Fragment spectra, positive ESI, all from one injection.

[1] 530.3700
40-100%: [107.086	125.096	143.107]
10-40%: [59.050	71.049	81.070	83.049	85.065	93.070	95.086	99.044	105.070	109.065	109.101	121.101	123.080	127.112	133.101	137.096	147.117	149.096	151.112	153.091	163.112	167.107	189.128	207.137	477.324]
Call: Ion C28H52NO8+, likely [M+NH4]+ of C28H48O8; structure open. Eluted at 4.2 min.
Fragment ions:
- m/z 59.050 C3H7O+
- m/z 71.049 C4H7O+
- m/z 81.070 C6H9+
- m/z 83.049 C5H7O+
- m/z 85.065 C5H9O+
- m/z 93.070 C7H9+
- m/z 95.086 C7H11+
- m/z 99.044 C5H7O2+
- m/z 105.070 C8H9+
- m/z 107.086 C8H11+
- m/z 109.065 C7H9O+
- m/z 109.101 C8H13+
- m/z 127.112 C8H15O+
- m/z 137.096 C9H13O+
- m/z 143.107 C8H15O2+
- m/z 147.117 C11H15+
- m/z 149.096 C10H13O+
- m/z 151.112 C10H15O+
- m/z 153.091 C9H13O2+
- m/z 163.112 C11H15O+
- m/z 167.107 C10H15O2+
- m/z 189.128 C13H17O+
- m/z 207.137 C13H19O2+
- m/z 477.324 C28H45O6+ (2 H2O + NH3 lost)

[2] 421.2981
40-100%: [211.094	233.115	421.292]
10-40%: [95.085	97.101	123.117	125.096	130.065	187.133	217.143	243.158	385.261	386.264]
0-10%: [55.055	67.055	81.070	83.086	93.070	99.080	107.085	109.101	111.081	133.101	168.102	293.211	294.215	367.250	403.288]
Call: Precursor loses H2O to 403.288. Low-mass fragments fit 130.065 C9H8N+, 123.117 C9H15+, 111.081 C7H11O+, 109.101 C8H13+, 107.085 C8H11+, 97.101 C7H13+, 95.085 C7H11+, 93.070 C7H9+, 83.086 C6H11+, 81.070 C6H9+, 67.055 C5H7+, 55.055 C4H7+. Possible markers: 130.065 (indole methylene). Eluted at 4.2 min.

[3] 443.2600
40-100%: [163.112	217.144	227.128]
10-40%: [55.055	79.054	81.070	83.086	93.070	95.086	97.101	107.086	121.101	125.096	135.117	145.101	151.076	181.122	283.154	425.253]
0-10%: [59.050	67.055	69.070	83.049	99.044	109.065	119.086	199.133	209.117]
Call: Tentative composition C23H39O8+. Eluted at 4.2 min.
Fragment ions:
- m/z 55.055 C4H7+
- m/z 59.050 C3H7O+
- m/z 67.055 C5H7+
- m/z 69.070 C5H9+
- m/z 79.054 C6H7+
- m/z 81.070 C6H9+
- m/z 83.049 C5H7O+
- m/z 83.086 C6H11+
- m/z 93.070 C7H9+
- m/z 95.086 C7H11+
- m/z 97.101 C7H13+
- m/z 99.044 C5H7O2+
- m/z 107.086 C8H11+
- m/z 109.065 C7H9O+
- m/z 119.086 C9H11+
- m/z 135.117 C10H15+
- m/z 145.101 C11H13+
- m/z 151.076 C9H11O2+
- m/z 163.112 C11H15O+
- m/z 181.122 C11H17O2+
- m/z 199.133 C11H19O3+
- m/z 209.117 C12H17O3+
- m/z 217.144 C11H21O4+
- m/z 227.128 C12H19O4+
- m/z 283.154 C15H23O5+
- m/z 425.253 C23H37O7+ (H2O lost)

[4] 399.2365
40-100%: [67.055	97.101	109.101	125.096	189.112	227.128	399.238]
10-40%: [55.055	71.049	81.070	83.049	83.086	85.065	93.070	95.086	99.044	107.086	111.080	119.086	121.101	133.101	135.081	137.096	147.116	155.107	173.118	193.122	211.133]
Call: Ion C21H35O7+, likely [M+H]+ of C21H34O7; structure open. Eluted at 4.2 min.
Fragment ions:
- m/z 55.055 C4H7+
- m/z 67.055 C5H7+
- m/z 71.049 C4H7O+
- m/z 81.070 C6H9+
- m/z 83.049 C5H7O+
- m/z 83.086 C6H11+
- m/z 85.065 C5H9O+
- m/z 93.070 C7H9+
- m/z 95.086 C7H11+
- m/z 97.101 C7H13+
- m/z 99.044 C5H7O2+
- m/z 107.086 C8H11+
- m/z 109.101 C8H13+
- m/z 111.080 C7H11O+
- m/z 119.086 C9H11+
- m/z 135.081 C9H11O+
- m/z 137.096 C9H13O+
- m/z 147.116 C11H15+
- m/z 155.107 C9H15O2+
- m/z 173.118 C9H17O3+
- m/z 189.112 C9H17O4+
- m/z 193.122 C12H17O2+
- m/z 211.133 C12H19O3+
- m/z 227.128 C12H19O4+
- m/z 399.238 precursor

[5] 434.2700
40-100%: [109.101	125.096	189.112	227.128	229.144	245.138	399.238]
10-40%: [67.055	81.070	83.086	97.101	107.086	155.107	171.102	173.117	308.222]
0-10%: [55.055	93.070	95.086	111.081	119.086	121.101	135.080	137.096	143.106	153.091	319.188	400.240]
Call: Low-mass fragments fit 119.086 C9H11+, 109.101 C8H13+, 107.086 C8H11+, 97.101 C7H13+, 95.086 C7H11+, 93.070 C7H9+, 83.086 C6H11+, 81.070 C6H9+, 67.055 C5H7+, 55.055 C4H7+. Eluted at 4.3 min.

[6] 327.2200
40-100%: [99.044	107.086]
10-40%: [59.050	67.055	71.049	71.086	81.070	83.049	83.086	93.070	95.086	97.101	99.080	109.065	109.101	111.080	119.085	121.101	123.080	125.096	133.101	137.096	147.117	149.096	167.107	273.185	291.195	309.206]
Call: Low-mass fragments fit 147.117 C11H15+, 119.085 C9H11+, 109.101 C8H13+, 107.086 C8H11+, 97.101 C7H13+, 95.086 C7H11+, 93.070 C7H9+, 83.086 C6H11+, 81.070 C6H9+, 71.086 C5H11+, 71.049 C4H7O+, 67.055 C5H7+, 59.050 C3H7O+. Eluted at 4.3 min.

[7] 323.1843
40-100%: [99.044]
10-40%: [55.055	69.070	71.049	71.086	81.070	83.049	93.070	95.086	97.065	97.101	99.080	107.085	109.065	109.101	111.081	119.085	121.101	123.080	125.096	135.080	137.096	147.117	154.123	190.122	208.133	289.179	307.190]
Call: Tentative composition C18H27O5+. A better scan would help confirm this. Eluted at 4.3 min.
Fragment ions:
- m/z 55.055 C4H7+
- m/z 69.070 C5H9+
- m/z 71.049 C4H7O+
- m/z 71.086 C5H11+
- m/z 81.070 C6H9+
- m/z 83.049 C5H7O+
- m/z 93.070 C7H9+
- m/z 95.086 C7H11+
- m/z 97.065 C6H9O+
- m/z 97.101 C7H13+
- m/z 99.044 C5H7O2+
- m/z 99.080 C6H11O+
- m/z 107.085 C8H11+
- m/z 109.065 C7H9O+
- m/z 109.101 C8H13+
- m/z 111.081 C7H11O+
- m/z 119.085 C9H11+
- m/z 135.080 C9H11O+
- m/z 137.096 C9H13O+
- m/z 147.117 C11H15+

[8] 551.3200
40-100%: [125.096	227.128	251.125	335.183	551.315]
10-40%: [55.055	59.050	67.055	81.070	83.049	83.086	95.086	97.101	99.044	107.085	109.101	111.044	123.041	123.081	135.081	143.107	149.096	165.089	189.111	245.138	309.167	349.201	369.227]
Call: Low-mass fragments fit 109.101 C8H13+, 107.085 C8H11+, 97.101 C7H13+, 95.086 C7H11+, 83.086 C6H11+, 81.070 C6H9+, 67.055 C5H7+, 59.050 C3H7O+, 55.055 C4H7+. Ranked ion formulas (unconfirmed): C28H48NaO9+ 0.09. Eluted at 4.3 min.

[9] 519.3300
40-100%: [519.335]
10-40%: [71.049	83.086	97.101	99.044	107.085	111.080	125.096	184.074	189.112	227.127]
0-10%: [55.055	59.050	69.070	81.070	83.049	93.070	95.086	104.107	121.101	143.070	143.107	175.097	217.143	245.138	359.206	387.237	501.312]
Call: Low-mass fragments fit 143.107 C8H15O2+, 107.085 C8H11+, 104.107 C5H14NO+, 97.101 C7H13+, 95.086 C7H11+, 93.070 C7H9+, 83.086 C6H11+, 81.070 C6H9+, 71.049 C4H7O+, 69.070 C5H9+, 59.050 C3H7O+, 55.055 C4H7+. Possible markers: 104.107 (choline). Eluted at 4.3 min.

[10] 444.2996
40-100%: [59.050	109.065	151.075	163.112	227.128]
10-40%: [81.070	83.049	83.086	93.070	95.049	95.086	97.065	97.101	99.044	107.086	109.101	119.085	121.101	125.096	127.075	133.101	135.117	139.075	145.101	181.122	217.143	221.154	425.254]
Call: Low-mass fragments fit 145.101 C11H13+, 135.117 C10H15+, 119.085 C9H11+, 109.101 C8H13+, 107.086 C8H11+, 97.101 C7H13+, 95.086 C7H11+, 93.070 C7H9+, 83.086 C6H11+, 81.070 C6H9+, 59.050 C3H7O+. Eluted at 4.3 min.

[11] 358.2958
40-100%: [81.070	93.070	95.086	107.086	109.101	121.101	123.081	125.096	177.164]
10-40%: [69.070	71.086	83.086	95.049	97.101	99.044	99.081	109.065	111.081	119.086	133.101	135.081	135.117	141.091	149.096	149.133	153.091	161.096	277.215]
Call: Ion C20H40NO4+, likely [M+NH4]+ of C20H36O4; structure open. Eluted at 4.3 min.
Fragment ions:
- m/z 69.070 C5H9+
- m/z 71.086 C5H11+
- m/z 81.070 C6H9+
- m/z 83.086 C6H11+
- m/z 93.070 C7H9+
- m/z 95.049 C6H7O+
- m/z 95.086 C7H11+
- m/z 97.101 C7H13+
- m/z 99.044 C5H7O2+
- m/z 99.081 C6H11O+
- m/z 107.086 C8H11+
- m/z 109.065 C7H9O+
- m/z 109.101 C8H13+
- m/z 111.081 C7H11O+
- m/z 119.086 C9H11+
- m/z 135.081 C9H11O+
- m/z 135.117 C10H15+
- m/z 141.091 C8H13O2+
- m/z 149.096 C10H13O+
- m/z 149.133 C11H17+
- m/z 153.091 C9H13O2+
- m/z 161.096 C11H13O+
- m/z 177.164 C13H21+
- m/z 277.215 C18H29O2+ (C2H11NO2 lost)

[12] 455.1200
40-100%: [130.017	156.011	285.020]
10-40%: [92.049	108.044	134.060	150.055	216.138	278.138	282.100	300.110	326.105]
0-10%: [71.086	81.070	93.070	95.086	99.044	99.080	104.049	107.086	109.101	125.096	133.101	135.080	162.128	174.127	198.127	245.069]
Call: Low-mass fragments fit 162.128 C11H16N+, 109.101 C8H13+, 107.086 C8H11+, 104.049 C7H6N+, 95.086 C7H11+, 93.070 C7H9+, 92.049 C6H6N+, 71.086 C5H11+. Eluted at 4.3 min.

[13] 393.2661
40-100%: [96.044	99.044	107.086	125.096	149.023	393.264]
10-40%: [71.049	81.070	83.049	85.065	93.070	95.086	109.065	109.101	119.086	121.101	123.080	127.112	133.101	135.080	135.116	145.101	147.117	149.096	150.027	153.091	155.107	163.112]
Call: Tentative composition C23H37O5+. Eluted at 4.3 min.
Fragment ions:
- m/z 71.049 C4H7O+
- m/z 81.070 C6H9+
- m/z 83.049 C5H7O+
- m/z 85.065 C5H9O+
- m/z 93.070 C7H9+
- m/z 95.086 C7H11+
- m/z 99.044 C5H7O2+
- m/z 107.086 C8H11+
- m/z 109.065 C7H9O+
- m/z 109.101 C8H13+
- m/z 119.086 C9H11+
- m/z 127.112 C8H15O+
- m/z 135.080 C9H11O+
- m/z 135.116 C10H15+
- m/z 145.101 C11H13+
- m/z 147.117 C11H15+
- m/z 149.023 C8H5O3+
- m/z 149.096 C10H13O+
- m/z 153.091 C9H13O2+
- m/z 155.107 C9H15O2+
- m/z 163.112 C11H15O+
- m/z 393.264 precursor

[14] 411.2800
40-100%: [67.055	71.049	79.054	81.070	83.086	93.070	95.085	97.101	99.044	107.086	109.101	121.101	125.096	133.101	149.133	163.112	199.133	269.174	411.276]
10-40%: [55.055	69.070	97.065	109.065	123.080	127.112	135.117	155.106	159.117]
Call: Low-mass fragments fit 159.117 C12H15+, 149.133 C11H17+, 135.117 C10H15+, 109.101 C8H13+, 107.086 C8H11+, 97.101 C7H13+, 95.085 C7H11+, 93.070 C7H9+, 83.086 C6H11+, 81.070 C6H9+, 79.054 C6H7+, 71.049 C4H7O+, 69.070 C5H9+, 67.055 C5H7+, 55.055 C4H7+. Eluted at 4.3 min.

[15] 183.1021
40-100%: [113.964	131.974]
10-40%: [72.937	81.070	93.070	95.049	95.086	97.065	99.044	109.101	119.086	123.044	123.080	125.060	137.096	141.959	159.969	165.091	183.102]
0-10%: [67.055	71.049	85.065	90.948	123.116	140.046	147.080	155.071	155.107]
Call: Ion C10H15O3+, likely [M+H]+ of C10H14O3; structure open. Eluted at 4.3 min.
Fragment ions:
- m/z 67.055 C5H7+
- m/z 71.049 C4H7O+
- m/z 81.070 C6H9+
- m/z 85.065 C5H9O+ (C5H6O2 lost)
- m/z 93.070 C7H9+ (C3H6O3 lost)
- m/z 95.049 C6H7O+ (C4H8O2 lost)
- m/z 95.086 C7H11+ (C3H4O3 lost)
- m/z 97.065 C6H9O+ (C4H6O2 lost)
- m/z 99.044 C5H7O2+ (C5H8O lost)
- m/z 109.101 C8H13+ (C2H2O3 lost)
- m/z 119.086 C9H11+ (CH2O2 + H2O lost)
- m/z 123.044 C7H7O2+ (C3H8O lost)
- m/z 125.060 C7H9O2+ (C3H6O lost)
- m/z 137.096 C9H13O+ (CH2O2 lost)
- m/z 147.080 C10H11O+ (2 H2O lost)
- m/z 155.071 C8H11O3+ (C2H4 lost)
- m/z 155.107 C9H15O2+ (CO lost)
- m/z 165.091 C10H13O2+ (H2O lost)
- m/z 183.102 precursor

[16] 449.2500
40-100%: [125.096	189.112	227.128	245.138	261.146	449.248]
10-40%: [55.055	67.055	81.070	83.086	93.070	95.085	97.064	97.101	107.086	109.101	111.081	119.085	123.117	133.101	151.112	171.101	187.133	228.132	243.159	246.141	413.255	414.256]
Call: Low-mass fragments fit 123.117 C9H15+, 119.085 C9H11+, 109.101 C8H13+, 107.086 C8H11+, 97.101 C7H13+, 95.085 C7H11+, 93.070 C7H9+, 83.086 C6H11+, 81.070 C6H9+, 67.055 C5H7+, 55.055 C4H7+. Ranked ion formulas (unconfirmed): C23H38NaO7+ 0.14. Eluted at 4.3 min.

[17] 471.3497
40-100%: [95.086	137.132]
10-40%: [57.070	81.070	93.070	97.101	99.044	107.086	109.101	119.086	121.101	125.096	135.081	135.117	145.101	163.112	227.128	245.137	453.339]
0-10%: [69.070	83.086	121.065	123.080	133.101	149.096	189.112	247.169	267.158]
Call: Tentative composition C30H47O4+. Another ion of the same compound would help confirm this. Eluted at 4.3 min.
Fragment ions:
- m/z 57.070 C4H9+
- m/z 69.070 C5H9+
- m/z 81.070 C6H9+
- m/z 83.086 C6H11+
- m/z 93.070 C7H9+
- m/z 95.086 C7H11+
- m/z 97.101 C7H13+
- m/z 99.044 C5H7O2+
- m/z 107.086 C8H11+
- m/z 109.101 C8H13+
- m/z 119.086 C9H11+
- m/z 121.065 C8H9O+
- m/z 135.081 C9H11O+
- m/z 135.117 C10H15+
- m/z 137.132 C10H17+
- m/z 145.101 C11H13+
- m/z 149.096 C10H13O+
- m/z 163.112 C11H15O+
- m/z 189.112 C9H17O4+
- m/z 227.128 C12H19O4+
- m/z 247.169 C16H23O2+
- m/z 267.158 C15H23O4+
- m/z 453.339 C30H45O3+ (H2O lost)

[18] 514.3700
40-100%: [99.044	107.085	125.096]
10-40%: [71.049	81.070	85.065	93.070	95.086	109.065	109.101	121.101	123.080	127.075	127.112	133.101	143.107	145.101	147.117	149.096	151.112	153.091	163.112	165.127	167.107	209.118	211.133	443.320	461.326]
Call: Low-mass fragments fit 147.117 C11H15+, 145.101 C11H13+, 109.101 C8H13+, 107.085 C8H11+, 95.086 C7H11+, 93.070 C7H9+, 81.070 C6H9+. Ranked ion formulas (unconfirmed): C28H52NO7+ 0.09. Eluted at 4.3 min.

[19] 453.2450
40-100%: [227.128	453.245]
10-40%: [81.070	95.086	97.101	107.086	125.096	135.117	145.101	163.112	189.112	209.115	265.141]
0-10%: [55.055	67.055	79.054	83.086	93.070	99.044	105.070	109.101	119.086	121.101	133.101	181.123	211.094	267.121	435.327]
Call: Possibly a dimer of the ion at 227.128. Low-mass fragments fit 145.101 C11H13+, 135.117 C10H15+, 119.086 C9H11+, 109.101 C8H13+, 107.086 C8H11+, 105.070 C8H9+, 97.101 C7H13+, 95.086 C7H11+, 93.070 C7H9+, 83.086 C6H11+, 81.070 C6H9+, 79.054 C6H7+, 67.055 C5H7+, 55.055 C4H7+. Ranked ion formulas (unconfirmed): C22H38NaO8+ 0.13. Eluted at 4.3 min.

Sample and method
Source: Homo sapiens
Instrument: Q Exactive
This injection: extract: ethanol-water (9:1); clinical group: healthy; method: C18 positive ESI, Q Exactive; material: anal region
Project: Amerindians UrbanizationGradient
Repository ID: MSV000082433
